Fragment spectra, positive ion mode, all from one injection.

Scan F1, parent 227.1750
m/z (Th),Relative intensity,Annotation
65.0567,12,
83.0849,12,
91.0535,16,C7H7+
96.0796,18,C6H10N+
100.1113,376,C6H14N+
107.0843,13,
114.0906,18,C6H12NO+
120.9411,11,
127.1248,18,
132.0437,11,
139.8986,11,
145.1008,13,
149.0942,19,
149.1321,19,C11H17+ (CH6N2O2 lost)
163.1738,10,
167.0687,23,
167.1052,26,C10H15O2+ (C2H8N2 lost)
177.0885,11,
181.0863,18,
191.1039,12,
195.1005,11,
199.1093,29,
209.0792,11,
209.1163,16,
209.1642,337,C12H21N2O+ (H2O lost)
216.8887,32,
221.9036,20,
227.1744,999,precursor
-> [M+H]+ of C12H22N2O2; best candidate, uncertain: 1,8-diazacyclotetradecane-2,7-dione, O=C1CCCCC(=O)NCCCCCCN1. RT = 15.0 min.
Possible structures for C12H22N2O2 [M+H]+ (probability): 58% 1,8-diazacyclotetradecane-2,7-dione, O=C1CCCCC(=O)NCCCCCCN1 | 42% other

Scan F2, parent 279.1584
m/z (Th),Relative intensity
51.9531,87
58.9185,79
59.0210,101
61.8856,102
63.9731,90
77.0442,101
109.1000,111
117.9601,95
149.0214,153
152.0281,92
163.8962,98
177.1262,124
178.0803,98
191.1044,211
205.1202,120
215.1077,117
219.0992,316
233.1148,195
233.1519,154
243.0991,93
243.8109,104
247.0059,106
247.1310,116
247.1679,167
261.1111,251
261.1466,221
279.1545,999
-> Tentative composition C16H23O4+. RT = 14.8 min

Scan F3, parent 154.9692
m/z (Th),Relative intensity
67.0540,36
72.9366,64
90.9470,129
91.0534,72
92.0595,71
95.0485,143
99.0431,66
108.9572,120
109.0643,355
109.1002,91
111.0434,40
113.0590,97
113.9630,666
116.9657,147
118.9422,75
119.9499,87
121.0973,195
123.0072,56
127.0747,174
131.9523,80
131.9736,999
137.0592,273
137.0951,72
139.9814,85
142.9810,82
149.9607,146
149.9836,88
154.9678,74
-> Likely inorganic or metal-containing ion. RT = 14.9 min

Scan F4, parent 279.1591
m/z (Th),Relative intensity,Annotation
54.0211,178,
88.9166,207,
99.0845,200,
138.8391,193,
163.1108,220,C11H15O+
177.0899,328,C11H13O2+
187.1120,258,
191.1059,344,C12H15O2+ (C4H8O2 lost)
219.1019,352,
233.1160,467,C14H17O3+ (C2H6O lost)
237.1491,219,
261.1470,427,C16H21O3+ (H2O lost)
279.1597,999,precursor
-> Tentative composition C16H23O4+. RT = 15.2 min

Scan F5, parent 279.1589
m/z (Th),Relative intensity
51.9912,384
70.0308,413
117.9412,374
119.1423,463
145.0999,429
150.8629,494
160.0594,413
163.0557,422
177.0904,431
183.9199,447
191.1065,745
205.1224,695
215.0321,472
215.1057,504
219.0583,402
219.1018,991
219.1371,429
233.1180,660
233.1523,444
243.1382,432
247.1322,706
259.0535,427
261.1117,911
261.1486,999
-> Composition C16H23O4+; not identified further. RT = 14.9 min

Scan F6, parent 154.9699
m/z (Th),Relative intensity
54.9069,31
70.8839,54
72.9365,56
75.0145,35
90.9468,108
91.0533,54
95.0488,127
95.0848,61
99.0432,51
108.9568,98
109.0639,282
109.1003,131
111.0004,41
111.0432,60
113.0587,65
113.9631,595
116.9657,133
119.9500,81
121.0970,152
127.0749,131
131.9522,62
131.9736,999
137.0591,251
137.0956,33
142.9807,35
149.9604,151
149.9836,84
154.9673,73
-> Likely inorganic or metal-containing ion. RT = 14.9 min

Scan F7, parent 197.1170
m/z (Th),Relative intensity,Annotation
89.0664,12,
100.0640,13,
107.0847,67,C8H11+ (C3H6O3 lost)
109.0646,30,C7H9O+ (C4H8O2 lost)
109.1010,26,C8H13+ (C3H4O3 lost)
114.8475,13,
123.0448,21,
123.0800,65,C8H11O+ (C3H6O2 lost)
133.1006,66,C10H13+ (CH2O2 + H2O lost)
135.1161,195,C10H15+ (CH2O3 lost)
137.0586,64,C8H9O2+ (C3H8O lost)
137.0953,77,C9H13O+ (C2H4O2 lost)
138.0656,14,
151.0748,57,C9H11O2+ (C2H6O lost)
151.1109,55,C10H15O+ (CH2O2 lost)
155.0700,24,C8H11O3+ (C3H6 lost)
155.0926,82,
155.1059,27,C9H15O2+ (C2H2O lost)
161.0952,106,C11H13O+ (2 H2O lost)
165.0542,29,
165.0896,64,C10H13O2+ (CH4O lost)
169.0873,11,
169.1018,28,
169.1222,13,
179.0702,45,
179.1058,476,C11H15O2+ (H2O lost)
187.0535,12,
197.1171,999,precursor
-> [M+H]+ of C11H16O3; probably Loliolide, CC1(C)CC(O)CC2(C)OC(=O)C=C12 or a near isomer. Likely class: Benzofurans. RT = 15.0 min.
Possible structures for C11H16O3 [M+H]+ (probability): 43% Loliolide, CC1(C)CC(O)CC2(C)OC(=O)C=C12 | 57% other

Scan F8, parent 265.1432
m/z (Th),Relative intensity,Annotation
70.9001,93,
72.9876,93,
76.9851,88,
95.0853,97,C7H11+
133.1009,90,C10H13+
149.0956,164,C10H13O+
153.0545,114,C8H9O3+
159.1162,148,C12H15+
161.0958,175,C11H13O+
171.8857,98,
177.0918,117,
191.1064,239,C12H15O2+ (C3H6O2 lost)
201.1275,122,
205.0849,232,C12H13O3+ (C3H8O lost)
205.1222,255,C13H17O2+ (C2H4O2 lost)
207.1001,112,C12H15O3+ (C3H6O lost)
209.1168,473,C12H17O3+ (C3H4O lost)
219.1012,199,C13H15O3+ (C2H6O lost)
219.1375,321,C14H19O2+ (CH2O2 lost)
233.1171,180,C14H17O3+ (CH4O lost)
237.1100,120,C13H17O4+ (C2H4 lost)
247.0960,171,
247.1320,416,C15H19O3+ (H2O lost)
247.1689,166,
265.1435,999,precursor
-> Ion C15H21O4+, likely [M+H]+ of C15H20O4; structure open. RT = 15.1 min.
Possible structures (probability): 7% C=C(CCC1C(C=C(C)C=O)OC(=O)C1C)C(C)=O as [M+H]+ | 3% neopentalenolactone D, CC1OC(=O)CC2C(C(=O)O)=CC3CC(C)(C)CC312 as [M+H]+ | 3% artemisinin, CC1CCC2C(C)C(=O)OC3OC4(C)CCC1C32OO4 as [M+H-H2O]+ | 3% penifulvin A, CC1(C)CC2(C)CC(=O)OC3OC(=O)C4CCC1C342 as [M+H]+ | 84% other

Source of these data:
Source given for the study: environmental samples
MS platform: LTQ Orbitrap Elite
Material: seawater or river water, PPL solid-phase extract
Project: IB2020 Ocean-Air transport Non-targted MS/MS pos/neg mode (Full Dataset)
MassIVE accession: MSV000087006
